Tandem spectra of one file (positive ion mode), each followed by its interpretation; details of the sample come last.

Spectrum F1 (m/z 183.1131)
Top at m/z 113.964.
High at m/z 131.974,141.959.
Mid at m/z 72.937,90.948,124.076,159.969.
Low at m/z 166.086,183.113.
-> Likely inorganic or metal-containing ion. tR 1.5 min.

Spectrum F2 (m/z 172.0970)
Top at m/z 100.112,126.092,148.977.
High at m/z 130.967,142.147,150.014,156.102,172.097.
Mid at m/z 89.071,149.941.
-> Ion formula C8H14NO3+; adduct and structure open. tR 1.6 min.

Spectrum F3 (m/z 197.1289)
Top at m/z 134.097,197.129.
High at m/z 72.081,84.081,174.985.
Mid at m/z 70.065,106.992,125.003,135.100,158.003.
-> Best ion formula, uncertain: C10H17N2O2+. tR 1.6 min.
Peaks:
- 70.065: C4H8N+
- 72.081: C4H10N+
- 84.081: C5H10N+
- 134.097: C9H12N+
- 197.129: C10H17N2O2+ precursor

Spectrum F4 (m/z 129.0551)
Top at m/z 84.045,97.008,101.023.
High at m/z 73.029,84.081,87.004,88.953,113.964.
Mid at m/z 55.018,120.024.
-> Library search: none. No formula scored well. Mass differences fit C2H4 to 101.023. Fragments with one fitting formula: 101.023 C4H5O3+, 84.045 C4H6NO+, 73.029 C3H5O2+, 55.018 C3H3O+. Possible markers: 84.045 (glutamate or glutamine fragment). tR 1.6 min.

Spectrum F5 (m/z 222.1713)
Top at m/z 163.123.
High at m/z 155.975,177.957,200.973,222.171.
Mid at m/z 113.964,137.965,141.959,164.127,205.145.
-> Ion C11H20N5+, likely [M+H]+ of C11H19N5; structure open. tR 1.7 min.

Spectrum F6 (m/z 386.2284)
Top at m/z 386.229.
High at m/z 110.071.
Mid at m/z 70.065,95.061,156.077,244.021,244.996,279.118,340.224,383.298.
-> Best ion formula, uncertain: C18H32N3O6+. tR 1.8 min.
Peaks:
- 70.065: C4H8N+
- 95.061: C5H7N2+
- 110.071: C5H8N3+
- 156.077: C6H10N3O2+
- 340.224: C17H30N3O4+
- 386.229: C18H32N3O6+ precursor

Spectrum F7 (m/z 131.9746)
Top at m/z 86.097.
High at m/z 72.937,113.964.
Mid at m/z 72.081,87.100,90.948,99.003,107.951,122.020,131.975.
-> Likely iron adduct ion: FeC2H6NO2+. tR 1.8 min.

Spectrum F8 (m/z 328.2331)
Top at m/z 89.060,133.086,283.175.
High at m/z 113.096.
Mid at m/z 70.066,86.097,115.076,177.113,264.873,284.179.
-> [M+NH4]+ of C14H30O7; best candidate, uncertain: CCOCCOCCOCCOCCOCCOCCO. Likely class: Organooxygen compounds. tR 1.8 min.
Peaks:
- 89.060: C4H9O2+
- 113.096: C7H13O+
- 115.076: C6H11O2+
- 133.086: C6H13O3+
- 177.113: C8H17O4+
- 283.175: C12H27O7+
Ranked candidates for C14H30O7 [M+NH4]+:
- 58% CCOCCOCCOCCOCCOCCOCCO
- 42% other

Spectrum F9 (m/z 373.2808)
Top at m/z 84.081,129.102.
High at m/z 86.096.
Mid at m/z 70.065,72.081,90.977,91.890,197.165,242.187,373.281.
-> Tentatively Leu-Lys-Leu, CC(C)CC(N)C(=O)NC(CCCCN)C(=O)NC(CC(C)C)C(=O)O or a related isomer (C18H36N4O4, [M+H]+). tR 1.9 min.
Peaks:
- 70.065: C4H8N+
- 72.081: C4H10N+
- 84.081: C5H10N+
- 86.096: C5H12N+
- 129.102: C6H13N2O+
- 197.165: C11H21N2O+
- 242.187: C12H24N3O2+
- 373.281: C18H37N4O4+ precursor

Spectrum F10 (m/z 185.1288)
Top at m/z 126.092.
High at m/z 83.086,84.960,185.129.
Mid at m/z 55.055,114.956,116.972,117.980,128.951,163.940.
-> Ion C9H17N2O2+, likely [M+H]+ of C9H16N2O2; structure open. This scan alone may not settle the call. tR 1.9 min.
Peaks:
- 55.055: C4H7+
- 83.086: C6H11+
- 126.092: C7H12NO+
- 185.129: C9H17N2O2+ precursor

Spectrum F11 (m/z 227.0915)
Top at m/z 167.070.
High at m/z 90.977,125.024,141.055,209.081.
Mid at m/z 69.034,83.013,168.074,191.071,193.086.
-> [M+H]+ of C11H14O5; best candidate, uncertain: Lunatinin E, CC(=O)CC(O)Cc1cc(O)c(C)c(=O)o1. tR 1.9 min.
Peaks:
- 69.034: C4H5O+
- 83.013: C4H3O2+
- 125.024: C6H5O3+
- 141.055: C7H9O3+
- 167.070: C9H11O3+
- 191.071: C11H11O3+
- 209.081: C11H13O4+
Ranked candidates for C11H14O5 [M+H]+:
- 69% Lunatinin E, CC(=O)CC(O)Cc1cc(O)c(C)c(=O)o1
- 4% Ampelopyrone, CC(=O)OC(C)Cc1cc(O)c(C)c(=O)o1
- 27% other

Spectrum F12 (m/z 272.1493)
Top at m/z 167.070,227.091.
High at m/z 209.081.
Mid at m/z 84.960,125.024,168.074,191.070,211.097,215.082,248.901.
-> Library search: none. Tentative formulas, best first: C13H22NO5+ (62% of fragment height). Under C13H22NO5+: peaks explained: 227.091 C11H15O5+, 211.097 C11H15O4+, 209.081 C11H13O4+, 191.070 C11H11O3+, 167.070 C9H11O3+, 125.024 C6H5O3+. Mass differences fit C2H7N to 227.091. tR 1.9 min.

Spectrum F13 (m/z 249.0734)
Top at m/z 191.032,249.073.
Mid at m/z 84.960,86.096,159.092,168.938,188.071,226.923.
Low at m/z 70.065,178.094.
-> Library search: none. No formula scored well. Fragments with one fitting formula: 86.096 C5H12N+, 70.065 C4H8N+. tR 1.9 min.

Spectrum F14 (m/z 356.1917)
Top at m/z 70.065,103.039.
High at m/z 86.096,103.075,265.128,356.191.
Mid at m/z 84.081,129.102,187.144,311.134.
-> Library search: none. Tentative formulas, best first: C14H30NO9+ (76% of fragment height). Under C14H30NO9+: peaks explained: 311.134 C12H23O9+, 265.128 C11H21O7+, 103.075 C5H11O2+, 103.039 C4H7O3+. Mass differences fit C2H7N to 311.134, C3H9NO2 to 265.128. tR 2.0 min.

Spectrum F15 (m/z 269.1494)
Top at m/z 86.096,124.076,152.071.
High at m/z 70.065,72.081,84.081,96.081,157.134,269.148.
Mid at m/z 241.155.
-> Best ion formula, uncertain: C13H21N2O4+. This scan alone may not settle the call. tR 2.2 min.
Peaks:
- 70.065: C4H8N+
- 72.081: C4H10N+
- 84.081: C5H10N+
- 86.096: C5H12N+
- 96.081: C6H10N+
- 124.076: C7H10NO+
- 152.071: C8H10NO2+
- 157.134: C8H17N2O+
- 241.155: C12H21N2O3+
- 269.148: C13H21N2O4+ precursor

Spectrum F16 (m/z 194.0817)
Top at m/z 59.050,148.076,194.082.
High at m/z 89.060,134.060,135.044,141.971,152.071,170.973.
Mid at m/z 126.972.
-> Ion C10H12NO3+, likely [M+H]+ of C10H11NO3; structure open. tR 2.2 min.
Peaks:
- 59.050: C3H7O+
- 89.060: C4H9O2+
- 134.060: C8H8NO+
- 135.044: C8H7O2+
- 148.076: C9H10NO+
- 152.071: C8H10NO2+
- 194.082: C10H12NO3+ precursor
Ranked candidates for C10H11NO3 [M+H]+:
- 11% actarit, CC(=O)Nc1ccc(CC(=O)O)cc1
- 3% N-acetyl-alpha-phenylglycine, CC(=O)NC(C(=O)O)c1ccccc1
- 86% other

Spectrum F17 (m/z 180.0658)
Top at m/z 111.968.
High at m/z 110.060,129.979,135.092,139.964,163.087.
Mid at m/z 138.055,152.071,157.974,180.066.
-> Best ion formula, uncertain: C9H10NO3+. May be an in-source fragment. Some main peaks are unassigned, so the spectrum may be mixed. tR 2.2 min.

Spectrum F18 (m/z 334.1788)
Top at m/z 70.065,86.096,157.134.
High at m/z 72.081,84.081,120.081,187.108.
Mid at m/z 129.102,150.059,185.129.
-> Tentatively Ala-Leu-Met, CSCCC(NC(=O)C(CC(C)C)NC(=O)C(C)N)C(=O)O or a related isomer (C14H27N3O4S, [M+H]+). tR 2.2 min.
Peaks:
- 70.065: C4H8N+
- 72.081: C4H10N+
- 84.081: C5H10N+
- 86.096: C5H12N+
- 120.081: C8H10N+
- 129.102: C6H13N2O+
- 150.059: C5H12NO2S+
- 157.134: C8H17N2O+
- 185.129: C9H17N2O2+
- 187.108: C8H15N2O3+
Ranked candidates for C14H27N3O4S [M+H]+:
- 20% Ala-Leu-Met, CSCCC(NC(=O)C(CC(C)C)NC(=O)C(C)N)C(=O)O
- 12% Ala-Ile-Met, CCC(C)C(NC(=O)C(C)N)C(=O)NC(CCSC)C(=O)O
- 68% other

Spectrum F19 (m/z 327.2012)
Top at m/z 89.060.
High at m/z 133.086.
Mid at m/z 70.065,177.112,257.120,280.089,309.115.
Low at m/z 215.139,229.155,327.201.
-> [M+H]+ of C14H30O8; best candidate, uncertain: heptaethylene glycol, OCCOCCOCCOCCOCCOCCOCCO. This ion alone may not settle the call. tR 2.2 min.
Peaks:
- 89.060: C4H9O2+
- 133.086: C6H13O3+
- 177.112: C8H17O4+
- 327.201: C14H31O8+ precursor

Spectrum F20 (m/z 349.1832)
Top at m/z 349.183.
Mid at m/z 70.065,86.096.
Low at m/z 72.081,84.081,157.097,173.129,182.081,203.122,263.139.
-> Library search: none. Tentative formulas, best first: C12H25N6O6+ (78% of fragment height). Fragments with one fitting formula: 173.129 C8H17N2O2+, 157.097 C7H13N2O2+, 86.096 C5H12N+, 84.081 C5H10N+, 72.081 C4H10N+, 70.065 C4H8N+. Possible markers: 86.096 (leucine or isoleucine immonium), 84.081 (lysine or pipecolate immonium), 70.065 (proline immonium). tR 2.2 min.

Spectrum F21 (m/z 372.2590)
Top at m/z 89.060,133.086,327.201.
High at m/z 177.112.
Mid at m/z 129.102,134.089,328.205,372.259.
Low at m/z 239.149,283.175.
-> Ion C16H38NO8+, likely [M+NH4]+ of C16H34O8; structure open. tR 2.2 min.
Peaks:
- 89.060: C4H9O2+
- 133.086: C6H13O3+
- 177.112: C8H17O4+
- 239.149: C10H23O6+
- 283.175: C12H27O7+
- 327.201: C14H31O8+
- 372.259: C16H38NO8+ precursor
Ranked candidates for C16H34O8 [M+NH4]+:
- 30% CCOCCOCCOCCOCCOCCOCCOCCO
- 5% CCC(O)COCCOCCOCCOCCOCCOCCO
- 65% other

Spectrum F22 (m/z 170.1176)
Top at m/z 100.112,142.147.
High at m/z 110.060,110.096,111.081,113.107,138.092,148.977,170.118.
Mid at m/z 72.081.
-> Ion C9H16NO2+, likely [M+H]+ of C9H15NO2; structure open. tR 2.2 min.
Peaks:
- 72.081: C4H10N+
- 100.112: C6H14N+
- 110.060: C6H8NO+
- 110.096: C7H12N+
- 111.081: C7H11O+
- 138.092: C8H12NO+
- 170.118: C9H16NO2+ precursor

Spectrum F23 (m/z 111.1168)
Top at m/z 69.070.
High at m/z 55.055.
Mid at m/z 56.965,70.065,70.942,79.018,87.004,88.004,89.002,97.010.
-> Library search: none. No formula scored well. Mass differences fit C3H6 to 69.070, C4H8 to 55.055. Fragments with one fitting formula: 69.070 C5H9+, 55.055 C4H7+. tR 2.3 min.

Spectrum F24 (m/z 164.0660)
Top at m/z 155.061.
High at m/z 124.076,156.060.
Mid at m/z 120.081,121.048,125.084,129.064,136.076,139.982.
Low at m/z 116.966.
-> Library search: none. No formula scored well. tR 2.3 min.

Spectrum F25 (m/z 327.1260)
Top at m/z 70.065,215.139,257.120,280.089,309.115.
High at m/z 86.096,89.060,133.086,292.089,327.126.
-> Best ion formula, uncertain: C19H20ClN2O+. tR 2.3 min.
Peaks:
- 70.065: C4H8N+
- 86.096: C5H12N+
- 257.120: C19H15N+•
- 280.089: C18H15ClN+
- 292.089: C19H15ClN+
- 309.115: C19H18ClN2+
- 327.126: C19H20ClN2O+ precursor
Ranked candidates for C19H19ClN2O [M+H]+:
- 38% OC1Cc2cccnc2C(=C2CCNCC2)c2ccc(Cl)cc21
- 4% OC1Cc2cc(Cl)ccc2C(=C2CCNCC2)c2ncccc21
- 58% other

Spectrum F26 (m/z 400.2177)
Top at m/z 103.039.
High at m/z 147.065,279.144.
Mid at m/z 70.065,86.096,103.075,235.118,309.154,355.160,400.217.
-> Ion C16H34NO10+, likely [M+NH4]+ of C16H30O10; structure open. tR 2.3 min.
Peaks:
- 103.039: C4H7O3+
- 103.075: C5H11O2+
- 147.065: C6H11O4+
- 235.118: C10H19O6+
- 279.144: C12H23O7+
- 309.154: C13H25O8+
- 355.160: C14H27O10+
- 400.217: C16H34NO10+ precursor
Ranked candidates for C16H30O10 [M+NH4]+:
- 14% COC(=O)CCOCCOCCOCCOCCOCCOCC(=O)O
- 11% CCOC(=O)COCCOCCOCCOCCOCCOCC(=O)O (in silico)
- 75% other

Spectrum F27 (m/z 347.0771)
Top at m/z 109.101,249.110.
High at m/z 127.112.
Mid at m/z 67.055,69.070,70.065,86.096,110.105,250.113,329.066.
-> Ion C12H20NaO8S+, likely [M+Na]+ of C12H20O8S; structure open. tR 2.4 min.
Peaks:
- 67.055: C5H7+
- 69.070: C5H9+
- 109.101: C8H13+
- 127.112: C8H15O+
- 249.110: C12H18NaO4+

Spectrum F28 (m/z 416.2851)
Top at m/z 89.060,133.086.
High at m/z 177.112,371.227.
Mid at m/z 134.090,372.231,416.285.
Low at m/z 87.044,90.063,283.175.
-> Ion C18H42NO9+, likely [M+NH4]+ of C18H38O9; structure open. tR 2.4 min.
Peaks:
- 89.060: C4H9O2+
- 133.086: C6H13O3+
- 177.112: C8H17O4+
- 371.227: C16H35O9+
- 416.285: C18H42NO9+ precursor
Ranked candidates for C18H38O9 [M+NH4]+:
- 41% 3,6,9,12,15,18,21,24-octaoxahexacosan-1-ol, CCOCCOCCOCCOCCOCCOCCOCCOCCO
- 59% other

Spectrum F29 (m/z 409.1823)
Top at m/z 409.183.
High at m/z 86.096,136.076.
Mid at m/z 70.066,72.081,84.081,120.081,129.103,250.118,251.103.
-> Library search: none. No formula scored well. Fragments with one fitting formula: 136.076 C8H10NO+, 129.103 C6H13N2O+, 120.081 C8H10N+, 86.096 C5H12N+, 84.081 C5H10N+, 72.081 C4H10N+, 70.066 C4H8N+. Possible markers: 136.076 (tyrosine immonium), 120.081 (phenylalanine immonium), 86.096 (leucine or isoleucine immonium). tR 2.4 min.

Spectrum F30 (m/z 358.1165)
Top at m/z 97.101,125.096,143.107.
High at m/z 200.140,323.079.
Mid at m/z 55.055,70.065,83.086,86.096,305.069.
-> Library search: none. Tentative formulas, best first: C12H24NO9S+ (72% of fragment height). Under C12H24NO9S+: main product ions: 323.079 C12H19O8S+, 305.069 C12H17O7S+, 143.107 C8H15O2+, 125.096 C8H13O+, 97.101 C7H13+, 86.096 C5H12N+, 83.086 C6H11+, 70.065 C4H8N+, 55.055 C4H7+. Mass differences fit H2O + NH3 to 323.079. tR 2.4 min.

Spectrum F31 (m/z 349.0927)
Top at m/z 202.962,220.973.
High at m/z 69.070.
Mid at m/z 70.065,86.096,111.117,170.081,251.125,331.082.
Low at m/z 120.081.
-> Ion C12H22NaO8S+, likely [M+Na]+ of C12H22O8S; structure open. tR 2.4 min.
Peaks:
- 69.070: C5H9+
- 111.117: C8H15+
- 202.962: C4H4NaO6S+
- 220.973: C4H6NaO7S+
- 251.125: C12H20NaO4+
- 331.082: C12H20NaO7S+

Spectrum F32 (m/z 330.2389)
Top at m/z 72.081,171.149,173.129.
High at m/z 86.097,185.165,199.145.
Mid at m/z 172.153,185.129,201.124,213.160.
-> Ion C16H32N3O4+, likely [M+H]+ of C16H31N3O4; structure open. tR 2.5 min.
Peaks:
- 72.081: C4H10N+
- 86.097: C5H12N+
- 171.149: C9H19N2O+
- 173.129: C8H17N2O2+
- 185.129: C9H17N2O2+
- 185.165: C10H21N2O+
- 199.145: C10H19N2O2+
- 201.124: C9H17N2O3+
- 213.160: C11H21N2O2+
Ranked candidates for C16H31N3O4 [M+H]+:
- 29% Val-Val-Leu, CC(C)CC(NC(=O)C(NC(=O)C(N)C(C)C)C(C)C)C(=O)O
- 18% Val-Val-Ile, CCC(C)C(NC(=O)C(NC(=O)C(N)C(C)C)C(C)C)C(=O)O
- 53% other

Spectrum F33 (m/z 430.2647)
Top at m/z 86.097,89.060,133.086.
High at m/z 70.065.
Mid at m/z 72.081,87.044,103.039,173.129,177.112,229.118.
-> Best ion formula, uncertain: C18H40NO10+. tR 2.5 min.
Peaks:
- 87.044: C4H7O2+
- 89.060: C4H9O2+
- 103.039: C4H7O3+
- 133.086: C6H13O3+
- 177.112: C8H17O4+

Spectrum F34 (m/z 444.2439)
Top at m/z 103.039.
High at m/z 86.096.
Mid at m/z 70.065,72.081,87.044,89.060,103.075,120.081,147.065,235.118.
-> Best ion formula, uncertain: C18H38NO11+. Likely class: Carboxylic acids and derivatives. tR 2.5 min.
Peaks:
- 87.044: C4H7O2+
- 89.060: C4H9O2+
- 103.039: C4H7O3+
- 103.075: C5H11O2+
- 147.065: C6H11O4+
- 235.118: C10H19O6+

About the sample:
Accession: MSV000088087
